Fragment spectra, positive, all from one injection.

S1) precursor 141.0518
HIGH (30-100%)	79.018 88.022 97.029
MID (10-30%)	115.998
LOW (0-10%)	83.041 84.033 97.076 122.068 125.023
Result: No confident formula. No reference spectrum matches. Retention 0.8 min.

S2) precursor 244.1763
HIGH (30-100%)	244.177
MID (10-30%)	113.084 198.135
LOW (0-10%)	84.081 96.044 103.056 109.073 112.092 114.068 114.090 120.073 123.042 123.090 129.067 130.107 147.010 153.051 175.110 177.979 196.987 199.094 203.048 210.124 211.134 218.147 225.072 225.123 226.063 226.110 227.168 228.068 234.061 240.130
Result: Losses from the precursor: C2H6O to 198.135. No confident formula. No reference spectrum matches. Retention 0.9 min.

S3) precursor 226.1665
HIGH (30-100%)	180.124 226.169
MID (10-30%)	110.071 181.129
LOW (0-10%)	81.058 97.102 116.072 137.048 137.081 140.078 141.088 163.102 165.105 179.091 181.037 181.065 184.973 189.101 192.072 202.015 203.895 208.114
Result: Losses from the precursor: C2H6O to 180.124. Fragments with one fitting formula: 110.071 C5H8N3+. No confident formula. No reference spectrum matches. Retention 1.1 min.

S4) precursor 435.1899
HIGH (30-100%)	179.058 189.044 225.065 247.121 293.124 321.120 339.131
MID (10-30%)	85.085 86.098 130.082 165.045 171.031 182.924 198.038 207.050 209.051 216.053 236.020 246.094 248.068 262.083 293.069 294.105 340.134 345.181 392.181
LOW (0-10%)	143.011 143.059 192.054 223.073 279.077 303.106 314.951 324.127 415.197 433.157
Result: Losses from the precursor: HNCO to 392.181. Fragments with one fitting formula: 143.059 C9H7N2+. No confident formula. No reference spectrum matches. Retention 1.9 min.

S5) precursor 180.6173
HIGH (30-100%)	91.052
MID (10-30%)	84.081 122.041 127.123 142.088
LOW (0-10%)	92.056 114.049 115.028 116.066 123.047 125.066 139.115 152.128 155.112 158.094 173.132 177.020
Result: No confident formula. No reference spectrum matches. Retention 2.0 min.

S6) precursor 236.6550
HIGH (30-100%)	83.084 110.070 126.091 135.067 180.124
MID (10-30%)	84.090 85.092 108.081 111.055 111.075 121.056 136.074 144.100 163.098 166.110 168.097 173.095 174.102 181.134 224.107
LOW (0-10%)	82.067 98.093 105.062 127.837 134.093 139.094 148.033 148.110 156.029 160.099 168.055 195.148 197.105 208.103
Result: No confident formula. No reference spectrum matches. Retention 2.8 min.

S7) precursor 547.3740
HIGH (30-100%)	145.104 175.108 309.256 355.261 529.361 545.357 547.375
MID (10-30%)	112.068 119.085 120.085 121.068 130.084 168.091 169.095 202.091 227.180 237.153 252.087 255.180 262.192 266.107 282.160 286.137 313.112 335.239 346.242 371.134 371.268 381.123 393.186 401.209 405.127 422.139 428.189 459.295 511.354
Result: Losses from the precursor: H2O to 529.361. Fragments with one fitting formula: 119.085 C9H11+. No confident formula. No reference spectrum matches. Retention 3.3 min.

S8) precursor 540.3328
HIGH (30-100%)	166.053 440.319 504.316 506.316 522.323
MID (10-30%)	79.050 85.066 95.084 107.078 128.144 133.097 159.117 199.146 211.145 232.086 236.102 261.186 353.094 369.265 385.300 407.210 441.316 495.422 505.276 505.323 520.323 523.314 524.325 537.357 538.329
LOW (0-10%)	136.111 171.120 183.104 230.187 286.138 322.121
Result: Best ion formula, uncertain: C29H50NO6S+. This scan alone may not settle the call. Retention 3.4 min.

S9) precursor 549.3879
HIGH (30-100%)	175.108 [C7H15N2O3+] 513.366 [C31H49N2O4+ (2 H2O lost)] 531.378 [C31H51N2O5+ (H2O lost)]
MID (10-30%)	112.074 [C6H10NO+] 514.372 532.385 [C31H52N2O5+•] 547.320 549.390 [precursor]
LOW (0-10%)	121.101 [C9H13+] 129.099 297.224 321.256 339.273 340.269 422.243 495.359 515.382 529.366 530.366 533.378 547.366
Result: C31H53N2O6+; most likely C31H52N2O6 as [M+H]+. No structure assigned. Class: Steroids and steroid derivatives. Retention 3.5 min.
Ranked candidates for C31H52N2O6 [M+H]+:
  CC(=O)NC(CCCNC(=O)CCC(C)C1CCC2C3C(O)CC4CC(O)CCC4(C)C3CCC12C)C(=O)O 0.07
  CC(=O)NC(CCCNC(=O)CCC(C)C1CCC2C3CC(O)C4CC(O)CCC4(C)C3CCC12C)C(=O)O 0.06
  CC(=O)NC(CCCNC(=O)CCC(C)C1CCC2C3CCC4CC(O)CCC4(C)C3CC(O)C12C)C(=O)O 0.06
  other 0.81

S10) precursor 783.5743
HIGH (30-100%)	327.268 [C23H35O+] 355.263 [C24H35O2+] 373.274 391.285 [C24H39O4+] 392.289
MID (10-30%)	147.116 [C11H15+] 161.133 [C12H17+] 201.162 [C15H21+] 215.179 [C16H23+] 309.257 [C23H33+] 328.274 [C23H36O+•] 337.251 [C24H33O+] 356.266 357.280 374.278
LOW (0-10%)	119.085 [C9H11+] 133.100 [C10H13+] 135.119 145.101 [C11H13+] 149.132 [C11H17+] 159.115 [C12H15+] 162.136 173.132 [C13H17+] 185.131 [C14H17+] 187.148 199.149 211.148 [C16H19+] 213.163 [C16H21+] 229.160 245.156 247.169 [C16H23O2+] 310.260 338.259 358.285 393.267
Result: Best ion formula, uncertain: C48H79O8+. This scan alone may not settle the call. Retention 3.7 min.

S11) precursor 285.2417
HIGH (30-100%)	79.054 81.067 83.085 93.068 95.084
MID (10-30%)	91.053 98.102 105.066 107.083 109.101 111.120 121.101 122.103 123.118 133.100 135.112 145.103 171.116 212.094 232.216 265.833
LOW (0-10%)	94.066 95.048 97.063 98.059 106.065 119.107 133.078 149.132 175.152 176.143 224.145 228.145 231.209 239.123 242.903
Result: The ion is C17H33O3+. Some main peaks are unassigned, so the spectrum may be mixed. Retention 4.0 min.

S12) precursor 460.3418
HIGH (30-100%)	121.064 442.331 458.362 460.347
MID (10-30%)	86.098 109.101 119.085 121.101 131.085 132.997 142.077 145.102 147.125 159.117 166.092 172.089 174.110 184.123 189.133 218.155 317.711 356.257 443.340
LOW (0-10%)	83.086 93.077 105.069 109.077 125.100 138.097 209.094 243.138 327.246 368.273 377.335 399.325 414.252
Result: Fragments with one fitting formula: 131.085 C10H11+, 121.101 C9H13+, 119.085 C9H11+, 109.101 C8H13+, 105.069 C8H9+, 83.086 C6H11+. No confident formula. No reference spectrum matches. Retention 4.8 min.

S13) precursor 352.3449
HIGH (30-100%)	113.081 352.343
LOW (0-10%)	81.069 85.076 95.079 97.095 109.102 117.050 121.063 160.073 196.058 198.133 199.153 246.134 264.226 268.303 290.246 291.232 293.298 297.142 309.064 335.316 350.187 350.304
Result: Losses from the precursor: NH3 to 335.316. Fragments with one fitting formula: 85.076 C4H9N2+, 81.069 C6H9+. No confident formula. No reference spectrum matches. Retention 5.4 min.

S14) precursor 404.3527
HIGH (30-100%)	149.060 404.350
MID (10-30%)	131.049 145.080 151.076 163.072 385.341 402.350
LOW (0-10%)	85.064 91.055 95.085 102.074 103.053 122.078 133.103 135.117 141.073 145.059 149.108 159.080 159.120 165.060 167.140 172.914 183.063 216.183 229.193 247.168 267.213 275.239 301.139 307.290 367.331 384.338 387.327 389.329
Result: C26H46NO2+; most likely C26H45NO2 as [M+H]+. No structure assigned. Retention 5.6 min.

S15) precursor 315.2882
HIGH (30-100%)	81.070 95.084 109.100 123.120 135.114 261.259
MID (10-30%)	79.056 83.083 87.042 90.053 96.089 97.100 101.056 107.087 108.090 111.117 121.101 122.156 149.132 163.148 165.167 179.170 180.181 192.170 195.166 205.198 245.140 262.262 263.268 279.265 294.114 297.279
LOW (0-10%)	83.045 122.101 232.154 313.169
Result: Best ion formula, uncertain: C19H39O3+. This scan alone may not settle the call. Retention 5.6 min.

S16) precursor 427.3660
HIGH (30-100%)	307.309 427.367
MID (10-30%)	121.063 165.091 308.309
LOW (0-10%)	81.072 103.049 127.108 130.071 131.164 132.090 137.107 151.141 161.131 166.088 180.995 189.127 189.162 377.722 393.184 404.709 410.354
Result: Fragments with one fitting formula: 165.091 C10H13O2+, 161.131 C12H17+, 137.107 C8H13N2+. No confident formula. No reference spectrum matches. Retention 5.6 min.

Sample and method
Organism: Homo sapiens
Instrument: maXis
Sample metadata: clinical group: liver cirrhosis; material: feces; extract: methanol-water (1:1); method: reverse phase C18, ESI positive, maXis II
Data set: twin study
